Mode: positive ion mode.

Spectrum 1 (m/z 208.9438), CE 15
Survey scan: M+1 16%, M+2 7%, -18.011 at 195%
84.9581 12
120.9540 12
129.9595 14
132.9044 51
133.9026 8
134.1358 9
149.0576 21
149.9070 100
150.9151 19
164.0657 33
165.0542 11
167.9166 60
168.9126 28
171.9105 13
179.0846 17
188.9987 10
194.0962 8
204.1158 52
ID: Reads as inorganic or metal-containing ion. A better scan would help confirm this. Retention time: 187 s.

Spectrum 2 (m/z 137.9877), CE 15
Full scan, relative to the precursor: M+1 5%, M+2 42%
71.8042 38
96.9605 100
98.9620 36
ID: Reads as inorganic or metal-containing ion. A better scan would help confirm this. Retention time: 192 s.

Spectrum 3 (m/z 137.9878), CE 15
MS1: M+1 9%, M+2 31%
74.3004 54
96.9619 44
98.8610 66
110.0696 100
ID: Reads as inorganic or metal-containing ion. A better scan would help confirm this. Retention time: 208 s.

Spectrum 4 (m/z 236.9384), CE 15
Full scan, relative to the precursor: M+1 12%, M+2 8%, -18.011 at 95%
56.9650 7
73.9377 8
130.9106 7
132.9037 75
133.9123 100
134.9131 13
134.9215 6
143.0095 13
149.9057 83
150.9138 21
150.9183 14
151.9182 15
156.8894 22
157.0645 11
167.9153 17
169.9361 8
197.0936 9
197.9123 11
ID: Reads as inorganic or metal-containing ion. Retention time: 213 s.

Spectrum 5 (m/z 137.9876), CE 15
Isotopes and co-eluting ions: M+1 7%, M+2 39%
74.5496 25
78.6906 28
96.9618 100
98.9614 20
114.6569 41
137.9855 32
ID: Reads as inorganic or metal-containing ion. A better scan would help confirm this. Retention time: 214 s.

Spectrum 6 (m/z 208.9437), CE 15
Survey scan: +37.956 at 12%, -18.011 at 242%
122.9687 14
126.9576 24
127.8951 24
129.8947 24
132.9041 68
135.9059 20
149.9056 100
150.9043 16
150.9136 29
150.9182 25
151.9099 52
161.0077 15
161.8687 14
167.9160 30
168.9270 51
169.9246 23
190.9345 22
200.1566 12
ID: Reads as inorganic or metal-containing ion. A better scan would help confirm this. Retention time: 228 s.

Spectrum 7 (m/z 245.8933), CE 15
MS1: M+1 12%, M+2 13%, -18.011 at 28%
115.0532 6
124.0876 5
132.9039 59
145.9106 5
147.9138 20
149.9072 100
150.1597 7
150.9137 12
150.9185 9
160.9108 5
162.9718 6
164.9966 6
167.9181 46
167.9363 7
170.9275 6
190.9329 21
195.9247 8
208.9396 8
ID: Reads as inorganic or metal-containing ion. Retention time: 228 s.

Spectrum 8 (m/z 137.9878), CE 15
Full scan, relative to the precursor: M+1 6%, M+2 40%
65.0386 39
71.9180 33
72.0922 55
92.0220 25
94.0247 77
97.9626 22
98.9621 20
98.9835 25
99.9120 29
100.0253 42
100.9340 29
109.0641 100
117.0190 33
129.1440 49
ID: Reads as inorganic or metal-containing ion. A better scan would help confirm this. Retention time: 238 s.

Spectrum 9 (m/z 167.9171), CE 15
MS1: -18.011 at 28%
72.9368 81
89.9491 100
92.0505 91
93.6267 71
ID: Reads as inorganic or metal-containing ion. A better scan would help confirm this. Retention time: 245 s.

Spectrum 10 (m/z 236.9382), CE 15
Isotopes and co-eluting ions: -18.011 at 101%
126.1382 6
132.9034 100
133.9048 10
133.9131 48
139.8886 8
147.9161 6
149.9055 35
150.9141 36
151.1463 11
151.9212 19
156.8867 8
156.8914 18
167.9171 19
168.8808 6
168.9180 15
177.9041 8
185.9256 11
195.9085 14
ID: Reads as inorganic or metal-containing ion. Retention time: 248 s.

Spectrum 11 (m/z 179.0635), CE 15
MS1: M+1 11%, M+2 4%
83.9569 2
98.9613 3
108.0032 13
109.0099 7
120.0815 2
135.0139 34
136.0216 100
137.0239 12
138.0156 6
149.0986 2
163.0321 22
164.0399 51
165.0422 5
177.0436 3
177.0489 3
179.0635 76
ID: Tentatively N,N-dimethyl-1,3-benzothiazol-2-amine, CN(C)c1nc2ccccc2s1 (C9H10N2S, [M+H]+). Retention time: 258 s.
Fragment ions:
- 108.0032: C6H4S+•
- 109.0099: C6H5S+
- 135.0139: C7H5NS+•
- 136.0216: C7H6NS+
- 163.0321: C8H7N2S+
- 164.0399: C8H8N2S+•
- 179.0635: C9H11N2S+ precursor
Ranked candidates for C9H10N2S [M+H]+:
- N,N-dimethyl-1,3-benzothiazol-2-amine, CN(C)c1nc2ccccc2s1 0.66
- other 0.34

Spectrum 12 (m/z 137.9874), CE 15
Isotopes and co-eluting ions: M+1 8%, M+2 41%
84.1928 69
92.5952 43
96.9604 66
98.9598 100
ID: Reads as inorganic or metal-containing ion. A better scan would help confirm this. Retention time: 263 s.

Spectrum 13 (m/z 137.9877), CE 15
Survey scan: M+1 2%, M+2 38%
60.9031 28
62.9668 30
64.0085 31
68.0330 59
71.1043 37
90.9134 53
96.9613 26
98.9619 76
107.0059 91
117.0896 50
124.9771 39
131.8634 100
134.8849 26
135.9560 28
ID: Reads as inorganic or metal-containing ion. A better scan would help confirm this. Retention time: 270 s.

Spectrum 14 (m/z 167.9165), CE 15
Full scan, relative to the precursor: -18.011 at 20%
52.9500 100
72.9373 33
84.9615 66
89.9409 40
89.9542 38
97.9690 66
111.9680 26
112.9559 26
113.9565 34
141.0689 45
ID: Reads as inorganic or metal-containing ion. A better scan would help confirm this. Retention time: 280 s.

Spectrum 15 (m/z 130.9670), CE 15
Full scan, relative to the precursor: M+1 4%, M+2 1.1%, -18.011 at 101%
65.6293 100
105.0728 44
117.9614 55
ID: Reads as inorganic or metal-containing ion. A better scan would help confirm this. Retention time: 280 s.

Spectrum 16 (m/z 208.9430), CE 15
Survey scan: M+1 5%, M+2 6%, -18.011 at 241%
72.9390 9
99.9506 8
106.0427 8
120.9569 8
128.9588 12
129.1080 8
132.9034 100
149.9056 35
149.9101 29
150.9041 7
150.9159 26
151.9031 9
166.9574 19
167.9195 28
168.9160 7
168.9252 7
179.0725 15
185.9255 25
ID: Reads as inorganic or metal-containing ion. A better scan would help confirm this. Retention time: 284 s.

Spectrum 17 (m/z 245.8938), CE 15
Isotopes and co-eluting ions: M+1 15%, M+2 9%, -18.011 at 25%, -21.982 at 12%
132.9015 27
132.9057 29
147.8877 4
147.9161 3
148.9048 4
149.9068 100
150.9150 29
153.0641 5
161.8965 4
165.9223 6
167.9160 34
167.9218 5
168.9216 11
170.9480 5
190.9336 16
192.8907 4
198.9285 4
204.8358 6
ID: Reads as inorganic or metal-containing ion. Retention time: 285 s.

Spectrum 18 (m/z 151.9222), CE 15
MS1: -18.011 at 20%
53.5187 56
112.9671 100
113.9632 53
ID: Reads as inorganic or metal-containing ion. A better scan would help confirm this. Retention time: 288 s.

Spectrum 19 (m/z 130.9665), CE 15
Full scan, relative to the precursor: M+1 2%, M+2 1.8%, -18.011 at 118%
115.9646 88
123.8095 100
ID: Reads as inorganic or metal-containing ion. A better scan would help confirm this. Retention time: 288 s.

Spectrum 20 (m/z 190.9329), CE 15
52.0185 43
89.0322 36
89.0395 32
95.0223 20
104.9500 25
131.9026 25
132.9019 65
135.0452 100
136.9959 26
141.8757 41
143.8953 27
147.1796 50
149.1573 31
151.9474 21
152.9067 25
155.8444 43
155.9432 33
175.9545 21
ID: Unassigned. Retention time: 302 s.

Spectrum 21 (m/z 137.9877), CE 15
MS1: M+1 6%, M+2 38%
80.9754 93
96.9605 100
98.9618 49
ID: Reads as inorganic or metal-containing ion. A better scan would help confirm this. Retention time: 304 s.

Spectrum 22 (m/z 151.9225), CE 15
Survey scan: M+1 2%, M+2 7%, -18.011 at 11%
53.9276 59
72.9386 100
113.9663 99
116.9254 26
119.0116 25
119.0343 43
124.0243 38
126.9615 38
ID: Reads as inorganic or metal-containing ion. A better scan would help confirm this. Retention time: 304 s.

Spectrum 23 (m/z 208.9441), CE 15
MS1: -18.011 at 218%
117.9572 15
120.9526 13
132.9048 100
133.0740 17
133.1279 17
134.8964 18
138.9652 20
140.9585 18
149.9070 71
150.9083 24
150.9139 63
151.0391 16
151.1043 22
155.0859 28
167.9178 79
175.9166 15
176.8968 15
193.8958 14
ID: Reads as inorganic or metal-containing ion. Retention time: 307 s.

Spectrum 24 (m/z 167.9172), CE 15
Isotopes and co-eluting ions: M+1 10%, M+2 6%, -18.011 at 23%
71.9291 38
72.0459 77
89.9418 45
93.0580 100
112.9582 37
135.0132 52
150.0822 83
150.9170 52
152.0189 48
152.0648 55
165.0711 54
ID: Reads as inorganic or metal-containing ion. A better scan would help confirm this. Retention time: 308 s.

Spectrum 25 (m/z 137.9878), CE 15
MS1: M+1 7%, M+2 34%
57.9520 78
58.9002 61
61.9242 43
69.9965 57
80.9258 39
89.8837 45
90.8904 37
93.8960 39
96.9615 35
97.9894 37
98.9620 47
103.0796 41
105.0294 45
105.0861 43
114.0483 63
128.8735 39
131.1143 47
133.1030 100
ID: Reads as inorganic or metal-containing ion. A better scan would help confirm this. Retention time: 311 s.

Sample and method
Instrument: Waters SYNAPT G2-S
